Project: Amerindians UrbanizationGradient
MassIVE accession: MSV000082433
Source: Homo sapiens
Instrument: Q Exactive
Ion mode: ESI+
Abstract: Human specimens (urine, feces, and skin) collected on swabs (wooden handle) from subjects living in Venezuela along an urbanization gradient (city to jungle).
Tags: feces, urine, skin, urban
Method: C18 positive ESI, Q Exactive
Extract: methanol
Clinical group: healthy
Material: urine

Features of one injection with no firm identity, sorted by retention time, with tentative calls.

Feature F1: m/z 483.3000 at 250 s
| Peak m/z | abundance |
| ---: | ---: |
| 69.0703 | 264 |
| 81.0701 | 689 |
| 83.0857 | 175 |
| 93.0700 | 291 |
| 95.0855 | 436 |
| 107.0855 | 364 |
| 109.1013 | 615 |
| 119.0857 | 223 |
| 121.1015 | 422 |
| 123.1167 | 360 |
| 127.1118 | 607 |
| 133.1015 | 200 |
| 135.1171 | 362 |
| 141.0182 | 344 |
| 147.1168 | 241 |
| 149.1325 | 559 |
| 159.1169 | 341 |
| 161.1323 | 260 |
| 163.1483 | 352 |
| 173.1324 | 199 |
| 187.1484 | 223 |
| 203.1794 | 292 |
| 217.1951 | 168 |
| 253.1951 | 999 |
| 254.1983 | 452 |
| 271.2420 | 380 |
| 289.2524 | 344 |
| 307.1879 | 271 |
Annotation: Fragments with one fitting formula: 173.1324 C13H17+, 163.1483 C12H19+, 161.1323 C12H17+, 159.1169 C12H15+, 149.1325 C11H17+, 147.1168 C11H15+, 135.1171 C10H15+, 133.1015 C10H13+, 123.1167 C9H15+, 121.1015 C9H13+, 119.0857 C9H11+, 109.1013 C8H13+, 107.0855 C8H11+, 95.0855 C7H11+, 93.0700 C7H9+, 83.0857 C6H11+, 81.0701 C6H9+, 69.0703 C5H9+. Candidate ion formulas, none certain: C32H39N2O2+, score 0.21.

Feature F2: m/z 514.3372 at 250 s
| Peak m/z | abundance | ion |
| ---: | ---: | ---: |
| 67.0547 | 47 | C5H7+ |
| 76.0397 | 49 |  |
| 81.0701 | 151 | C6H9+ |
| 85.0286 | 89 | C4H5O2+ |
| 95.0857 | 160 | C7H11+ |
| 107.0857 | 44 | C8H11+ |
| 109.1013 | 96 | C8H13+ |
| 121.1013 | 109 | C9H13+ |
| 123.1168 | 51 | C9H15+ |
| 133.1013 | 48 | C10H13+ |
| 135.1168 | 152 | C10H15+ |
| 141.0181 | 296 | C6H5O4+ |
| 147.1170 | 43 | C11H15+ |
| 149.1327 | 129 | C11H17+ |
| 159.0291 | 71 | C6H7O5+ |
| 161.1328 | 95 | C12H17+ |
| 163.1482 | 82 | C12H19+ |
| 175.1481 | 136 | C13H19+ |
| 189.1639 | 134 | C14H21+ |
| 203.1796 | 116 | C15H23+ |
| 229.1953 | 67 | C17H25+ |
| 285.2572 | 999 | C21H33+ |
| 286.2615 | 78 |  |
| 303.2321 | 47 | C20H31O2+ |
| 303.2676 | 96 | C21H35O+ |
| 337.2349 | 329 |  |
| 338.2385 | 172 |  |
| 447.3484 | 43 |  |
Annotation: [M+NH4]+ of C27H44O8; a weak lead is Pregnanediol glucuronide, CC(O)C1CCC2C3CCC4CC(OC5OC(C(=O)O)C(O)C(O)C5O)CCC4(C)C3CCC12C or something close to it. Class: Steroids and steroid derivatives.
Structure candidates for C27H44O8 [M+NH4]+, most likely first: Pregnanediol glucuronide, CC(O)C1CCC2C3CCC4CC(OC5OC(C(=O)O)C(O)C(O)C5O)CCC4(C)C3CCC12C (0.56) | CC(O)C1CCC2C3CCC4CC(OC5C(O)OC(C(=O)O)C(O)C5O)CCC4(C)C3CCC12C (0.04) | CC1CC2CC(OC3OC(C(=O)O)C(O)C(O)C3O)CCC2(C)C2CCC3(C)C(CCC3(C)O)C12 (0.03) | CC(OC1OC(C(=O)O)C(O)C(O)C1O)C1CCC2C3CCC4CC(O)CCC4(C)C3CCC12C (in silico) (0.03) | something else (0.34)

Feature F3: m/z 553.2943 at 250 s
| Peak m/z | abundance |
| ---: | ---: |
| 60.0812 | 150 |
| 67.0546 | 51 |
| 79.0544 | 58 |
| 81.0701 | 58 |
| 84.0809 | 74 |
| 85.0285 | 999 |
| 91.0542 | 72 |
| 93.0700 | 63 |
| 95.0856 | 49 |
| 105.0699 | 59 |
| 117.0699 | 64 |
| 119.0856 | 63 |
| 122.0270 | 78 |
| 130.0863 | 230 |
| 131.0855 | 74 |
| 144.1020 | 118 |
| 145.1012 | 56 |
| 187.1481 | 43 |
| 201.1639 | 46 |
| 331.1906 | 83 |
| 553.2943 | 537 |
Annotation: Fragments with one fitting formula: 145.1012 C11H13+, 131.0855 C10H11+, 119.0856 C9H11+, 117.0699 C9H9+, 105.0699 C8H9+, 93.0700 C7H9+, 91.0542 C7H7+, 85.0285 C4H5O2+, 84.0809 C5H10N+, 81.0701 C6H9+, 79.0544 C6H7+, 67.0546 C5H7+, 60.0812 C3H10N+.

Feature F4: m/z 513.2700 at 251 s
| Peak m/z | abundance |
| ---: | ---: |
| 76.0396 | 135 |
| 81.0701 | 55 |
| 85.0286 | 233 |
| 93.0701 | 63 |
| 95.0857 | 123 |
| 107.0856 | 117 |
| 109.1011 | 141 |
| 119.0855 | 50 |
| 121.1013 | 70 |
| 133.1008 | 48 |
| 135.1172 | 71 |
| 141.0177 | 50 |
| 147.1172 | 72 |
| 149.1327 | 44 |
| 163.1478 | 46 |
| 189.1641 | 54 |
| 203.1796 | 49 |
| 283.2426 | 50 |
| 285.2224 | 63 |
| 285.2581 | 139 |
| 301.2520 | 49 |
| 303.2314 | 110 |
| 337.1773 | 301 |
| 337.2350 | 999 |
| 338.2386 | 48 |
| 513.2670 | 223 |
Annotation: Fragments with one fitting formula: 147.1172 C11H15+, 135.1172 C10H15+, 121.1013 C9H13+, 109.1011 C8H13+, 107.0856 C8H11+, 95.0857 C7H11+, 93.0701 C7H9+, 85.0286 C4H5O2+, 81.0701 C6H9+, 76.0396 C2H6NO2+.

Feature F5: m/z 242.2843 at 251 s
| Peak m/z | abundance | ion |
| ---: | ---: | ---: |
| 55.0546 | 65 | C4H7+ |
| 57.0703 | 330 | C4H9+ |
| 67.0545 | 29 |  |
| 69.0703 | 124 | C5H9+ |
| 71.0858 | 334 | C5H11+ |
| 79.0548 | 25 |  |
| 81.0700 | 95 |  |
| 83.0856 | 26 | C6H11+ |
| 85.1013 | 178 | C6H13+ |
| 91.0541 | 34 |  |
| 93.0699 | 39 |  |
| 95.0856 | 98 |  |
| 97.0649 | 33 |  |
| 97.1012 | 61 | C7H13+ |
| 107.0854 | 74 |  |
| 109.1012 | 39 |  |
| 119.0856 | 66 |  |
| 121.1011 | 38 |  |
| 130.0502 | 88 |  |
| 133.1012 | 32 |  |
| 135.1164 | 29 |  |
| 149.1322 | 26 |  |
| 159.9691 | 27 |  |
| 161.0966 | 29 |  |
| 177.9800 | 30 |  |
| 179.1431 | 32 |  |
| 207.1383 | 69 |  |
| 242.2843 | 999 | precursor |
Annotation: The ion is C16H36N+. A better scan would help confirm this.

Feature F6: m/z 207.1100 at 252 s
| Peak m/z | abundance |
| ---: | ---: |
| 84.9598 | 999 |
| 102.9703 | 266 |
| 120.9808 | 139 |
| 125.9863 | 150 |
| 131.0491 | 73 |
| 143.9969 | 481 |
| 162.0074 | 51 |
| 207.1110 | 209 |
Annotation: Best ion formula, uncertain: C9H16N2NaO2+. This ion alone may not settle the call. Some main peaks are unassigned, so the spectrum may be mixed.

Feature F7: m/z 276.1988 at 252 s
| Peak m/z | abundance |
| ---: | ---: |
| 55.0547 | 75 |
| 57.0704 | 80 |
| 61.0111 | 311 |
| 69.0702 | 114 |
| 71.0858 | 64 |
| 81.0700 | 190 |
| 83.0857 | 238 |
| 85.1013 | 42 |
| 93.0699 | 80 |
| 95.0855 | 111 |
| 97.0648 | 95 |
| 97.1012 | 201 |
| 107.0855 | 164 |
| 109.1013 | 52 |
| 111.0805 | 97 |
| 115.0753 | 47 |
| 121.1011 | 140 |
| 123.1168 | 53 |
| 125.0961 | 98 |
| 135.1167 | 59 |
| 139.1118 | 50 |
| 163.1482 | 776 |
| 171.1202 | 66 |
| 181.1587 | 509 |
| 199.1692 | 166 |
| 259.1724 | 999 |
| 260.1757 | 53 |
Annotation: Mass differences fit NH3 to 259.1724. Candidate ion formulas, none certain: C14H30NO2S+, score 0.87. If right, neutral C14H29NO2S, [M+H]+. If C14H30NO2S+: fragments: 259.1724 C14H27O2S+, 199.1692 C12H23O2+, 181.1587 C12H21O+, 171.1202 C10H19S+, 163.1482 C12H19+, 139.1118 C9H15O+, 135.1167 C10H15+, 125.0961 C8H13O+, 123.1168 C9H15+, 121.1011 C9H13+, 115.0753 C6H11O2+, 111.0805 C7H11O+, 109.1013 C8H13+, 107.0855 C8H11+, 97.1012 C7H13+, 97.0648 C6H9O+, 95.0855 C7H11+, 93.0699 C7H9+, 85.1013 C6H13+, 83.0857 C6H11+, 81.0700 C6H9+, 71.0858 C5H11+, 69.0702 C5H9+, 61.0111 C2H5S+, 57.0704 C4H9+, 55.0547 C4H7+.

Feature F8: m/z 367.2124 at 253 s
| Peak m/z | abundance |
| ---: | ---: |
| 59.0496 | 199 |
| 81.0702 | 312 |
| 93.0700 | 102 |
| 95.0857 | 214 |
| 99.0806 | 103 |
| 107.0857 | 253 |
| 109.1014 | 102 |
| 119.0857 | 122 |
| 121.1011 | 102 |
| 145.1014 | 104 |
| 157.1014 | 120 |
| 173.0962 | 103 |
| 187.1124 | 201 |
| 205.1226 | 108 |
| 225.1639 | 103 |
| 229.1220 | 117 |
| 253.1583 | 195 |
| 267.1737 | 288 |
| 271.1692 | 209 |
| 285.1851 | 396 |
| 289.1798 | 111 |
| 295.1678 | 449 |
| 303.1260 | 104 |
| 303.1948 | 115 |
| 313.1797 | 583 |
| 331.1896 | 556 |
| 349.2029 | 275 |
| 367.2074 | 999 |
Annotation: Mass differences fit H2O to 349.2029, 3 H2O to 313.1797. Candidate ion formulas, none certain: C20H31O6+, score 0.80. If C20H31O6+: peaks explained: 349.2029 C20H29O5+, 331.1896 C20H27O4+, 313.1797 C20H25O3+, 303.1948 C19H27O3+, 295.1678 C20H23O2+, 289.1798 C18H25O3+, 285.1851 C19H25O2+, 271.1692 C18H23O2+, 267.1737 C19H23O+, 253.1583 C18H21O+, 225.1639 C17H21+, 205.1226 C13H17O2+, 187.1124 C13H15O+, 173.0962 C12H13O+, 157.1014 C12H13+, 145.1014 C11H13+, 121.1011 C9H13+, 119.0857 C9H11+, 109.1014 C8H13+, 107.0857 C8H11+, 99.0806 C6H11O+, 95.0857 C7H11+, 93.0700 C7H9+, 81.0702 C6H9+, 59.0496 C3H7O+.

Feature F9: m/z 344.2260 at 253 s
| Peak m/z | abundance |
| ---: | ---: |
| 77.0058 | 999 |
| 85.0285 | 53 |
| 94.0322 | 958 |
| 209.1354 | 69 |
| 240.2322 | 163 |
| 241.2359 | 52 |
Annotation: Best ion formula, uncertain: C14H34NO8+. A better scan would help confirm this. Some main peaks are unassigned, so the spectrum may be mixed.

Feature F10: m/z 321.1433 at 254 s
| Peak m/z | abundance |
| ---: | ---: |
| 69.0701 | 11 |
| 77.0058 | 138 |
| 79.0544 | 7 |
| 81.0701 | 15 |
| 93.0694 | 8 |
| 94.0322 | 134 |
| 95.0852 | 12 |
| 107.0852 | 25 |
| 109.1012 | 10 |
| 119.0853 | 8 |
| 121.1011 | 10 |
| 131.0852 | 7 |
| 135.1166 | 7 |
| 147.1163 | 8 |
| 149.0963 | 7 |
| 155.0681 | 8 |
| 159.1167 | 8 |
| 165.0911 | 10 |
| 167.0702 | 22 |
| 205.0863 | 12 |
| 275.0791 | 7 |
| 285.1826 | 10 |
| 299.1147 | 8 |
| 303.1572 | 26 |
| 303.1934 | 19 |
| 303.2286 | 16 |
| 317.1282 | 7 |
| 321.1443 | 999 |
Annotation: Best ion formula, uncertain: C16H21N2O5+. The call may need more than this one scan.

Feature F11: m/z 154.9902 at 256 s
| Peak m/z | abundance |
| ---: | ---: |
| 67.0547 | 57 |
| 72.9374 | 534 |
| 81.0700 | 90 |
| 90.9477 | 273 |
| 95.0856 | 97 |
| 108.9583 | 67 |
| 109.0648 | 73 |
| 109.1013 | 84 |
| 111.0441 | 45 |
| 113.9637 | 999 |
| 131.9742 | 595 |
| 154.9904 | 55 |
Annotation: Likely inorganic or metal-containing ion.

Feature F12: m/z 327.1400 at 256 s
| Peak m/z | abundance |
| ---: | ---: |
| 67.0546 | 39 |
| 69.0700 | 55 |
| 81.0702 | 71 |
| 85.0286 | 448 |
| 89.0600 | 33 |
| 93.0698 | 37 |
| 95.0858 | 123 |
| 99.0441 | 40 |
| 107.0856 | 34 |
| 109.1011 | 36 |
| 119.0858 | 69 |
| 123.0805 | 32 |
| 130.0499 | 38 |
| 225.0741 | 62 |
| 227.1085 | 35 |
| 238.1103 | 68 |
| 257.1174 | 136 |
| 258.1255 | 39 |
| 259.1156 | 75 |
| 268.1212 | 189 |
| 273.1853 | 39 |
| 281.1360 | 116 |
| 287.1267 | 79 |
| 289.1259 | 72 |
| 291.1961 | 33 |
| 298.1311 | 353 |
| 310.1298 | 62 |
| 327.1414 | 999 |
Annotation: Mass differences fit CH2O2 to 281.1360. Fragments with one fitting formula: 130.0499 C5H8NO3+, 119.0858 C9H11+, 109.1011 C8H13+, 107.0856 C8H11+, 95.0858 C7H11+, 93.0698 C7H9+, 89.0600 C4H9O2+, 85.0286 C4H5O2+, 81.0702 C6H9+, 69.0700 C5H9+, 67.0546 C5H7+.

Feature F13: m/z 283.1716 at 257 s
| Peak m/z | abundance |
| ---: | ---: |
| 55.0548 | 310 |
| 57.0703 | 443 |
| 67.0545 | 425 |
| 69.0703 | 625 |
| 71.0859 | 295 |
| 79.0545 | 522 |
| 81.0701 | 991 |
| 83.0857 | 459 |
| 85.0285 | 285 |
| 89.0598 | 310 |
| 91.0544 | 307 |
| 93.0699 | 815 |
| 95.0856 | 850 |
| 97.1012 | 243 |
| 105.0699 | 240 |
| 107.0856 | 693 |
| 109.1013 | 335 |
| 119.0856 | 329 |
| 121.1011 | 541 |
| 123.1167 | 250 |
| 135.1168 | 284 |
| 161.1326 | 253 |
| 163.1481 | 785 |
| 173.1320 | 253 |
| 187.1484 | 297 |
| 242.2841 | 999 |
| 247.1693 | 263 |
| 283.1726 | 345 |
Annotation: Fragments with one fitting formula: 163.1481 C12H19+, 161.1326 C12H17+, 135.1168 C10H15+, 123.1167 C9H15+, 121.1011 C9H13+, 119.0856 C9H11+, 109.1013 C8H13+, 107.0856 C8H11+, 105.0699 C8H9+, 97.1012 C7H13+, 95.0856 C7H11+, 93.0699 C7H9+, 91.0544 C7H7+, 89.0598 C4H9O2+, 85.0285 C4H5O2+, 83.0857 C6H11+, 81.0701 C6H9+, 79.0545 C6H7+, 71.0859 C5H11+, 69.0703 C5H9+, 67.0545 C5H7+, 57.0703 C4H9+, 55.0548 C4H7+.

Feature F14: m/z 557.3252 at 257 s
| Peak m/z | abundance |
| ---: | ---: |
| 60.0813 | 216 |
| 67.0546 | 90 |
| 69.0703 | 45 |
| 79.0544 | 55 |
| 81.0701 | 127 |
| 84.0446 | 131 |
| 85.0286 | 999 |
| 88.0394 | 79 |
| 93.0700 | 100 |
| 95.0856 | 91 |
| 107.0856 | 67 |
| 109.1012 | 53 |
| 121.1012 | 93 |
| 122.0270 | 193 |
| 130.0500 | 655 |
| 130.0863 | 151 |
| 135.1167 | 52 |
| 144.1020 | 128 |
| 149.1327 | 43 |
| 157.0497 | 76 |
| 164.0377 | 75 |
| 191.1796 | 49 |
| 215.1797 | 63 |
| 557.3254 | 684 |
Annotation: Fragments with one fitting formula: 135.1167 C10H15+, 130.0500 C5H8NO3+, 121.1012 C9H13+, 109.1012 C8H13+, 107.0856 C8H11+, 95.0856 C7H11+, 93.0700 C7H9+, 88.0394 C3H6NO2+, 85.0286 C4H5O2+, 84.0446 C4H6NO+, 81.0701 C6H9+, 79.0544 C6H7+, 67.0546 C5H7+, 60.0813 C3H10N+. Candidate ion formulas, none certain: C28H49N2O7S+, score 0.08.

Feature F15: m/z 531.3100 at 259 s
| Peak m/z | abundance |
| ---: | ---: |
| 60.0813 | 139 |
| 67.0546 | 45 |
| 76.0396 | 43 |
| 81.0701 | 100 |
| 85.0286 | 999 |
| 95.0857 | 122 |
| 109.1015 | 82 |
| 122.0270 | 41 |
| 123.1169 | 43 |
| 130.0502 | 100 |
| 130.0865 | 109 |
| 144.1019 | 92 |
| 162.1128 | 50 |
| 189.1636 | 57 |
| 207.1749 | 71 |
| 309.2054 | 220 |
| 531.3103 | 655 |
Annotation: Fragments with one fitting formula: 130.0865 C6H12NO2+, 130.0502 C5H8NO3+, 109.1015 C8H13+, 95.0857 C7H11+, 85.0286 C4H5O2+, 81.0701 C6H9+, 60.0813 C3H10N+. Candidate ion formulas, none certain: C26H47N2O7S+, score 0.34.

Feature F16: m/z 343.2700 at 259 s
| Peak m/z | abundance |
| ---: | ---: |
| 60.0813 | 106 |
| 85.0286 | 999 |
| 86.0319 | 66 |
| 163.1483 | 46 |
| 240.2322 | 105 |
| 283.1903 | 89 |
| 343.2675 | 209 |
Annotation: Fragments with one fitting formula: 85.0286 C4H5O2+, 60.0813 C3H10N+. Candidate ion formulas, none certain: C17H35N4O3+, score 0.17.

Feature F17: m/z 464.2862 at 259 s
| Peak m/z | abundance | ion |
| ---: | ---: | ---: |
| 69.0704 | 372 | C5H9+ |
| 81.0701 | 237 | C6H9+ |
| 83.0859 | 392 | C6H11+ |
| 95.0857 | 369 | C7H11+ |
| 97.1014 | 337 | C7H13+ |
| 105.0701 | 79 | C8H9+ |
| 107.0859 | 149 | C8H11+ |
| 109.1012 | 163 | C8H13+ |
| 111.1170 | 261 | C8H15+ |
| 119.0860 | 140 | C9H11+ |
| 121.1014 | 173 | C9H13+ |
| 123.1172 | 157 | C9H15+ |
| 125.1328 | 91 | C9H17+ |
| 133.1016 | 275 | C10H13+ |
| 135.1165 | 149 | C10H15+ |
| 137.1331 | 153 | C10H17+ |
| 139.1120 | 80 | C9H15O+ |
| 141.0183 | 270 | C6H5O4+ |
| 147.1170 | 316 | C11H15+ |
| 151.1123 | 85 | C10H15O+ |
| 161.1327 | 273 | C12H17+ |
| 165.1273 | 91 | C11H17O+ |
| 175.1484 | 139 | C13H19+ |
| 217.1953 | 809 | C16H25+ |
| 235.2059 | 999 | C16H27O+ |
| 253.2162 | 392 | C16H29O2+ |
| 289.1770 | 740 |  |
| 447.3450 | 157 |  |
Annotation: Best ion formula, uncertain: C22H42NO9+.

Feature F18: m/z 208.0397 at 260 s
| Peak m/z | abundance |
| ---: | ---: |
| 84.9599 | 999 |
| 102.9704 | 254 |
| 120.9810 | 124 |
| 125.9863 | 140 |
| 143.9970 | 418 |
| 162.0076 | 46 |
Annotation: Likely calcium adduct ion: CaC7H10N3O2+.

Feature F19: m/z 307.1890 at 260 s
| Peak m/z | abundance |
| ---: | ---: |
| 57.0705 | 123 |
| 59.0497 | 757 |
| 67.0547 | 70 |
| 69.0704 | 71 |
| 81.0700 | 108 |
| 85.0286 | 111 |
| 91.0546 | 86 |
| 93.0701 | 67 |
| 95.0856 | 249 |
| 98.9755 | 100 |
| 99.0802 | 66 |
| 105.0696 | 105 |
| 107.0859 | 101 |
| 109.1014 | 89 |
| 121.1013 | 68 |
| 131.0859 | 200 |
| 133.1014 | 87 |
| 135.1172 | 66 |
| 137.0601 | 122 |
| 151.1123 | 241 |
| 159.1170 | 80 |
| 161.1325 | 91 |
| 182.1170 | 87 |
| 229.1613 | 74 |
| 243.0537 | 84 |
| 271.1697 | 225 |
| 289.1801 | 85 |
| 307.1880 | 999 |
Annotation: Mass differences fit C6H10O4 to 161.1325. Candidate ion formulas, none certain: C18H27O4+, score 0.74. If C18H27O4+: main product ions: 289.1801 C18H25O3+, 271.1697 C18H23O2+, 161.1325 C12H17+, 159.1170 C12H15+, 151.1123 C10H15O+, 137.0601 C8H9O2+, 135.1172 C10H15+, 133.1014 C10H13+, 131.0859 C10H11+, 121.1013 C9H13+, 109.1014 C8H13+, 107.0859 C8H11+, 105.0696 C8H9+, 99.0802 C6H11O+, 95.0856 C7H11+, 93.0701 C7H9+, 91.0546 C7H7+, 85.0286 C4H5O2+, 81.0700 C6H9+, 69.0704 C5H9+, 67.0547 C5H7+, 59.0497 C3H7O+, 57.0705 C4H9+. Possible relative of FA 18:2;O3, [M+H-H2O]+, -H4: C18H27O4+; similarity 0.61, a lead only.
